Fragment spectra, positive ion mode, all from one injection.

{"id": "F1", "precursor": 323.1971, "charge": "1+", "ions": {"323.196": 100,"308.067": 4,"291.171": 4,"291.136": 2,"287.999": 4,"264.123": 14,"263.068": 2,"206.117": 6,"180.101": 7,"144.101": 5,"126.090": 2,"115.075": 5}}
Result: Ion formula probably C17H27N2O4+. Retention 329 s.
Peaks:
  323.196 C17H27N2O4+ precursor
  264.123 C14H18NO4+ (loss of C3H9N)
  206.117 C12H16NO2+
  180.101 C10H14NO2+
  144.101 C7H14NO2+
  126.090 C7H12NO+
  115.075 C6H11O2+

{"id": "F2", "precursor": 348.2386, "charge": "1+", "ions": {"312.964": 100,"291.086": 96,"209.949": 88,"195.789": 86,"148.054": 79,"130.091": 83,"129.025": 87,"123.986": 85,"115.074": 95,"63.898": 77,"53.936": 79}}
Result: Composition C17H34NO6+; not identified further. A better scan would help confirm this. Retention 331 s.

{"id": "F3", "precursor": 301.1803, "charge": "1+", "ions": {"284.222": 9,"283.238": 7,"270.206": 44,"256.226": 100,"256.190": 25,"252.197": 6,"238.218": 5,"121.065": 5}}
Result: Ion formula probably C19H25O3+. A better scan would help confirm this. Retention 334 s.

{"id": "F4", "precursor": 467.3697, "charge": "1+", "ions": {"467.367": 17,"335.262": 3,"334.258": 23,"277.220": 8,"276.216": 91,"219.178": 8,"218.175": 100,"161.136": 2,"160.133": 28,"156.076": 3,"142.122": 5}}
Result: By mass alone: 160.133 C8H18NO2+, 142.122 C8H16NO+. Candidate ion formulas, none certain: C23H51N2O7+, score 0.19. Retention 337 s.

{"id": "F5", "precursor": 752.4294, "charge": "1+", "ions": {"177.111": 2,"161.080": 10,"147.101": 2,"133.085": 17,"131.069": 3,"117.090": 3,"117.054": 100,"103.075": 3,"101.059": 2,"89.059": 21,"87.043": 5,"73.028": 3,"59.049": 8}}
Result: [M+NH4]+ of C32H62O18; best candidate, uncertain: COC(=O)COCCOCCOCCOCCOCCOCCOCCOCCOCCOCCOCCOCCOCCOCC(=O)OC. Retention 341 s.
Peaks:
  161.080 C7H13O4+
  133.085 C6H13O3+
  117.054 C5H9O3+
  89.059 C4H9O2+
  87.043 C4H7O2+
  59.049 C3H7O+
Chance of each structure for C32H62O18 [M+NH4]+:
  COC(=O)COCCOCCOCCOCCOCCOCCOCCOCCOCCOCCOCCOCCOCCOCC(=O)OC, p=0.60
  O=C(O)CCOCCOCCOCCOCCOCCOCCOCCOCCOCCOCCOCCOCCOCCOCCC(=O)O, p=0.11
  something else, p=0.29

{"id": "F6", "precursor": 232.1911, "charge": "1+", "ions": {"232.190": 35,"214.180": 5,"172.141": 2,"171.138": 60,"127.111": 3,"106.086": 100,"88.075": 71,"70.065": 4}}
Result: Likely N,N-bis(2-hydroxyethyl)octanamide, CCCCCCCC(=O)N(CCO)CCO (C12H25NO3, [M+H]+). Retention 342 s.
Peaks:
  232.190 C12H26NO3+ precursor
  214.180 C12H24NO2+ (loss of H2O)
  171.138 C10H19O2+ (loss of C2H7NO)
  106.086 C4H12NO2+ (piece *N(CCO)CCO)
  88.075 C4H10NO+
Chance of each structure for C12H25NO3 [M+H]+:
  N,N-bis(2-hydroxyethyl)octanamide, CCCCCCCC(=O)N(CCO)CCO, p=0.78
  something else, p=0.22

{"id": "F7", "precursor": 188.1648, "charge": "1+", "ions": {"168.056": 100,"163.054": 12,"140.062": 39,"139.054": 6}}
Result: Composition C10H22NO2+; not identified further. A better scan would help confirm this. Retention 342 s.

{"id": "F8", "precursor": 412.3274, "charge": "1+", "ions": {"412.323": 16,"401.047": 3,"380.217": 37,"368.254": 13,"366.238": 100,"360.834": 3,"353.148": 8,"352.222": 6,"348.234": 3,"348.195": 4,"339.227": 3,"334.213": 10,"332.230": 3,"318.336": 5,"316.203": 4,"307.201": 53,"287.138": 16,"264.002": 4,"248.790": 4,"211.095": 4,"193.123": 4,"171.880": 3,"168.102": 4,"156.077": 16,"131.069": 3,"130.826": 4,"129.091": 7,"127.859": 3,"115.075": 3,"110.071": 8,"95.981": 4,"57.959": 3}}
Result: Composition C20H46NO7+; not identified further. A better scan would help confirm this. Retention 347 s.

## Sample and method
Source given for the study: environmental samples
Instrument: LTQ Orbitrap Elite
Run details: setting: river water (Tijuana River); site: Tijuana River; material: seawater or river water; method: LC-MS/MS positive mode, LTQ Orbitrap Elite; extract: PPL solid-phase extraction; latitude and longitude as deposited: 32.55 N, 117.08 W
Project: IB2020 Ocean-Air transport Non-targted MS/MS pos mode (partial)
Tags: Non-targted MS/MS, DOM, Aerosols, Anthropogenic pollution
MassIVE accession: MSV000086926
